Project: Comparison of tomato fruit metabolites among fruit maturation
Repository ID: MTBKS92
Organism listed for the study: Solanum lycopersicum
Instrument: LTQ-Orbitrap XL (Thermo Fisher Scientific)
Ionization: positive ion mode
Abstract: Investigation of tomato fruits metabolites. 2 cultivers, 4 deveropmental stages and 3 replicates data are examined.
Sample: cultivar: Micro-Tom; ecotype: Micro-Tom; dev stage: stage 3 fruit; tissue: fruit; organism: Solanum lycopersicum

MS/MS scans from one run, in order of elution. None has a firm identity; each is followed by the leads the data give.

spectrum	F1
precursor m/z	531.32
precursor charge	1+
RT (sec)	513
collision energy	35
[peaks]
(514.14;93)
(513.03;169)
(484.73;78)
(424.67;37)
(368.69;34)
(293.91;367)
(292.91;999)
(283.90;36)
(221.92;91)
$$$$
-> Best ion formula, uncertain: C28H43N4O6+. This spectrum alone may not be enough to confirm it.

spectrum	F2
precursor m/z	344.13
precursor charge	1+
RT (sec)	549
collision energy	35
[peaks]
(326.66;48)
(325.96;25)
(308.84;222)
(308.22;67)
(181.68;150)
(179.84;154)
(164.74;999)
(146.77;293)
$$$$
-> Best ion formula, uncertain: C15H22NO8+. This spectrum alone may not be enough to confirm it.

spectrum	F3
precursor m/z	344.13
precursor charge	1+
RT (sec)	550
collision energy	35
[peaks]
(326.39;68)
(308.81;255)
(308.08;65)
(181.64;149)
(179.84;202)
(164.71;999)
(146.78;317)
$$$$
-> Best ion formula, uncertain: C15H22NO8+. This spectrum alone may not be enough to confirm it.

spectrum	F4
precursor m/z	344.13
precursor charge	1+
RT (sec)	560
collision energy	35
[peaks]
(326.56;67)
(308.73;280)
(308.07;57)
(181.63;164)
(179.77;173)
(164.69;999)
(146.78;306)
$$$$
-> Best ion formula, uncertain: C15H22NO8+. This spectrum alone may not be enough to confirm it.

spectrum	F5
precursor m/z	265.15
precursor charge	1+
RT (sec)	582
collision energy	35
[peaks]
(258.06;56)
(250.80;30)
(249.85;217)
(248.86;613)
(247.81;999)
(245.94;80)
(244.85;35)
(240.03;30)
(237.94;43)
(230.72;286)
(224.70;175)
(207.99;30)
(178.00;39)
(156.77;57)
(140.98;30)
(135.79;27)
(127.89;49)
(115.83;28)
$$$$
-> Best ion formula, uncertain: C14H21N2O3+. This spectrum alone may not be enough to confirm it.

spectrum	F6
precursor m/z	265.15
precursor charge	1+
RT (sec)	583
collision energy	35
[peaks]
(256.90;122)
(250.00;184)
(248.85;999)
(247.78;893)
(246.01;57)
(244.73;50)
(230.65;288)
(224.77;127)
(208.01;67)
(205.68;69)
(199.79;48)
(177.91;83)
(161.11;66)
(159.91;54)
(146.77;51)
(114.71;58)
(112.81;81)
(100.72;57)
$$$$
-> Best ion formula, uncertain: C14H21N2O3+. This spectrum alone may not be enough to confirm it.

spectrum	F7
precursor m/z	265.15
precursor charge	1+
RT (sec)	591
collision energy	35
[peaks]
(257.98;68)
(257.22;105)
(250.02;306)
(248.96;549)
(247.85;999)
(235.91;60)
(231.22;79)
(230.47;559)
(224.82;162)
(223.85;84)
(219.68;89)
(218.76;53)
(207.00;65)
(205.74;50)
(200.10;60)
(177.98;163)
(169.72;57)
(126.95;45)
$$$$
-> Best ion formula, uncertain: C14H21N2O3+. This spectrum alone may not be enough to confirm it.

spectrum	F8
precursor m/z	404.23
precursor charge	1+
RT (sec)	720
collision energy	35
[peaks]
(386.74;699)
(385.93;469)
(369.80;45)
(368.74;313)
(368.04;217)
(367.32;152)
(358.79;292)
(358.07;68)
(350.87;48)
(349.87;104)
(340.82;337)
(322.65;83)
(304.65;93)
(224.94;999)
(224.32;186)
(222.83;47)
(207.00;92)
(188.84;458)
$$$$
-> Best ion formula, uncertain: C19H34NO8+. This spectrum alone may not be enough to confirm it.

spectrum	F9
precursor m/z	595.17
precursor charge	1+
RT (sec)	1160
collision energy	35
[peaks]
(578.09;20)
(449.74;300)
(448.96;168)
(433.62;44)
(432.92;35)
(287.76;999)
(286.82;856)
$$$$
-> Best ion formula, uncertain: C27H31O15+. This spectrum alone may not be enough to confirm it.

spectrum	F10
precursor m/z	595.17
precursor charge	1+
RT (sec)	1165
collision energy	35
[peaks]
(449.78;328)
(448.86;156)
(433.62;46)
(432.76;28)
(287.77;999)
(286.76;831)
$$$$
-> Best ion formula, uncertain: C27H31O15+. This spectrum alone may not be enough to confirm it.

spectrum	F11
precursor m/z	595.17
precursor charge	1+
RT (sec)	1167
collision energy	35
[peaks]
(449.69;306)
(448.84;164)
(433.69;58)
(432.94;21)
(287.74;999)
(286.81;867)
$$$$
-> Best ion formula, uncertain: C27H31O15+. This spectrum alone may not be enough to confirm it.

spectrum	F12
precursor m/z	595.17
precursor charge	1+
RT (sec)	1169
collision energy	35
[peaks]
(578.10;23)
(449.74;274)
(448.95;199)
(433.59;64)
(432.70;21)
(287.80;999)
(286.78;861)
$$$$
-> Best ion formula, uncertain: C27H31O15+. This spectrum alone may not be enough to confirm it.

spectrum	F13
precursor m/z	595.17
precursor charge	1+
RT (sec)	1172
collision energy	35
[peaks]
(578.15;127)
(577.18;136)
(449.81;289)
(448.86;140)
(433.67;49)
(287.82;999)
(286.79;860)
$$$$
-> Best ion formula, uncertain: C27H31O15+. This spectrum alone may not be enough to confirm it.

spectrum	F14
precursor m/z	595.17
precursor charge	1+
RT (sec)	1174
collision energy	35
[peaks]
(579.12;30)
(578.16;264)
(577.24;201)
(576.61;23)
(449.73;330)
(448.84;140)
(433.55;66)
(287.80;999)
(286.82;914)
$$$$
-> Best ion formula, uncertain: C27H31O15+. This spectrum alone may not be enough to confirm it.

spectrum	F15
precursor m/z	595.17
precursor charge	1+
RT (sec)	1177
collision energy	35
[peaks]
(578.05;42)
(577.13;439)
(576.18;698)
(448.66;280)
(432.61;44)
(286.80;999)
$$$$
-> Best ion formula, uncertain: C27H31O15+. This spectrum alone may not be enough to confirm it.

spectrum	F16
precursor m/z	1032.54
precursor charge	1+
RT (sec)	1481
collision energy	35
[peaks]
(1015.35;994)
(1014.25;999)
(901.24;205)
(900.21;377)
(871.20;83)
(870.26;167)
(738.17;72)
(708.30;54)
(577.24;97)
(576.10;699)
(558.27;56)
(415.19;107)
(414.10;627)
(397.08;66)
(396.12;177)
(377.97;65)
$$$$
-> Best ion formula, uncertain: C50H82NO21+. This spectrum alone may not be enough to confirm it.

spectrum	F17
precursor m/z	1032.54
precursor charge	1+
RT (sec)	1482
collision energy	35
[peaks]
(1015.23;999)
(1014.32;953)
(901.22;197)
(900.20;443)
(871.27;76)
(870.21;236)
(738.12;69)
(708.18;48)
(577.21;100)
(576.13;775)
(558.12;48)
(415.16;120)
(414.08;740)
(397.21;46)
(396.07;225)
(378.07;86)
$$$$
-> Best ion formula, uncertain: C50H82NO21+. This spectrum alone may not be enough to confirm it.

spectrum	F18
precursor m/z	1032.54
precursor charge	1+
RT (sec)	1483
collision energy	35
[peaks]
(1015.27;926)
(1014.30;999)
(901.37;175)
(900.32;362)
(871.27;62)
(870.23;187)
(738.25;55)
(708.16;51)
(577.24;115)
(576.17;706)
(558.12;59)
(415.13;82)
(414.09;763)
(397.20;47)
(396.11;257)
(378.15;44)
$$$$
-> Best ion formula, uncertain: C50H82NO21+. This spectrum alone may not be enough to confirm it.

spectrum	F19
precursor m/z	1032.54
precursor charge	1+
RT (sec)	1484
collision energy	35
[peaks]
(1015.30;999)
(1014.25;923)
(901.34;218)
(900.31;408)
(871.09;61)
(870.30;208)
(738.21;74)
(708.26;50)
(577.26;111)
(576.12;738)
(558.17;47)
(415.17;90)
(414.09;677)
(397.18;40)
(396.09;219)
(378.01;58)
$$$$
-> Best ion formula, uncertain: C50H82NO21+. This spectrum alone may not be enough to confirm it.

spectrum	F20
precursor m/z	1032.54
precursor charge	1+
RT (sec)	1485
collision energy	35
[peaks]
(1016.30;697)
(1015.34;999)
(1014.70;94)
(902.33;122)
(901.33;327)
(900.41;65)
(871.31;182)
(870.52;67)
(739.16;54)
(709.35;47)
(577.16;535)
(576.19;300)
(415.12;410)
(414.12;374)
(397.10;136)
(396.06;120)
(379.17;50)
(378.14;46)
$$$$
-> Best ion formula, uncertain: C50H82NO21+. This spectrum alone may not be enough to confirm it.

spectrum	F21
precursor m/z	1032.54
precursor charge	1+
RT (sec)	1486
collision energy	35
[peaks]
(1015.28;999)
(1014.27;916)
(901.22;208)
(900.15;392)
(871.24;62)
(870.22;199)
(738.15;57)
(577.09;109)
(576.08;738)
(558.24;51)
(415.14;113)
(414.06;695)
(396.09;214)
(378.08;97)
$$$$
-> Best ion formula, uncertain: C50H82NO21+. This spectrum alone may not be enough to confirm it.

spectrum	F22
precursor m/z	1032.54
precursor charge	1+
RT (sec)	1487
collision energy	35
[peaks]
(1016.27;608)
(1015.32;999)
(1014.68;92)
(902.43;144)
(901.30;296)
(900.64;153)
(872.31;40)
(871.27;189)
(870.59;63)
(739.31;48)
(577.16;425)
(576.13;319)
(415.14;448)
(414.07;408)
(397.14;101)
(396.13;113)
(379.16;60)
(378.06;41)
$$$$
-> Best ion formula, uncertain: C50H82NO21+. This spectrum alone may not be enough to confirm it.

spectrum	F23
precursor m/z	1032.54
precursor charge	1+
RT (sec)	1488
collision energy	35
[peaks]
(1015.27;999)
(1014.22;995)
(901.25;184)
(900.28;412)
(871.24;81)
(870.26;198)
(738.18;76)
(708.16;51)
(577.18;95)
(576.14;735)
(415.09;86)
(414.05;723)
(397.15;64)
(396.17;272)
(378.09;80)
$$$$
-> Best ion formula, uncertain: C50H82NO21+. This spectrum alone may not be enough to confirm it.

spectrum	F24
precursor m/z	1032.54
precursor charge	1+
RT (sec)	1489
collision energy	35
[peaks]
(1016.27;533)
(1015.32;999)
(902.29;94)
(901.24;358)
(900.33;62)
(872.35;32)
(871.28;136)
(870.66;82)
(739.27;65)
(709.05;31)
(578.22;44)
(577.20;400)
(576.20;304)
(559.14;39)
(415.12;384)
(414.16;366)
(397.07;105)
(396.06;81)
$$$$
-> Best ion formula, uncertain: C50H82NO21+. This spectrum alone may not be enough to confirm it.

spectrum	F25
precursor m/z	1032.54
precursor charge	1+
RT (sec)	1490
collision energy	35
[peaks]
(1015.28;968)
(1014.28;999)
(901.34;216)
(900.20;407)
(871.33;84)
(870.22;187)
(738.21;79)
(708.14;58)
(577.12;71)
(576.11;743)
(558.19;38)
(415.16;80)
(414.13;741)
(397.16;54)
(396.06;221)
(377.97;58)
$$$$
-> Best ion formula, uncertain: C50H82NO21+. This spectrum alone may not be enough to confirm it.
